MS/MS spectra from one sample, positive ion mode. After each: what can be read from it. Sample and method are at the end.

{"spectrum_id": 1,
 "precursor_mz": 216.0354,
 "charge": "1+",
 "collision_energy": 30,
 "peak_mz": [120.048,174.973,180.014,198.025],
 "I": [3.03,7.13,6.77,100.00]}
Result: Precursor loses H2O to 198.025. Ranked ion formulas (unconfirmed): C5H14NO4S2+ (score 0.61, explains 65%). The first would be C5H13NO4S2 as [M+H]+. Under C5H14NO4S2+: assigned ions: 198.025 C5H12NO3S2+, 180.014 C5H10NO2S2+. It comes off at 20.3 min.

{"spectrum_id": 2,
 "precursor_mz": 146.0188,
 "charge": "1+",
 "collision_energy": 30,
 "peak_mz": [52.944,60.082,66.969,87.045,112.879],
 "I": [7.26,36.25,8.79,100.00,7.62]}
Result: Unassigned. It comes off at 12.2 min.

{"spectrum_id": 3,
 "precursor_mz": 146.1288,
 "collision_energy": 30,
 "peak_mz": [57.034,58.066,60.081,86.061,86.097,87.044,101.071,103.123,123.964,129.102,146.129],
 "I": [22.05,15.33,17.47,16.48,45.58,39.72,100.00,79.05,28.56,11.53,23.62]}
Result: Tentative composition C6H16N3O+. (p = 0.88) The spectrum may be mixed. It comes off at 13.7 min.
Annotated peaks: m/z 57.034 C3H5O+; m/z 58.066 C3H8N+; m/z 60.081 C3H10N+; m/z 86.061 C4H8NO+; m/z 86.097 C5H12N+; m/z 101.071 C4H9N2O+; m/z 103.123 C5H15N2+; m/z 129.102 C6H13N2O+; m/z 146.129 C6H16N3O+ precursor
Chance of each structure for C6H15N3O [M+H]+: 3-(dimethylamino)propylurea, CN(C)CCCNC(N)=O, p=39%; 1-(ethylamino)propylurea, CCNC(CC)NC(N)=O, p=8%; 3-(ethylamino)propylurea, CCNCCCNC(N)=O, p=5%; not listed, p=48%

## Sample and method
Organism or sample type: Mus musculus
Instrument: Thermo Q Exactive HF-X Orbitrap
Study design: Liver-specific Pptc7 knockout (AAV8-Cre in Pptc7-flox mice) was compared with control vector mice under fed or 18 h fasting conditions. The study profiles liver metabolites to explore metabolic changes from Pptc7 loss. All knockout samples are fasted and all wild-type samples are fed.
Run details: material: Liver; treatment: fasting 18 h; genotype: hepatic Pptc7 knockout; extract: acetonitrile/methanol/water 4/4/2; method: HILIC positive mode
Study: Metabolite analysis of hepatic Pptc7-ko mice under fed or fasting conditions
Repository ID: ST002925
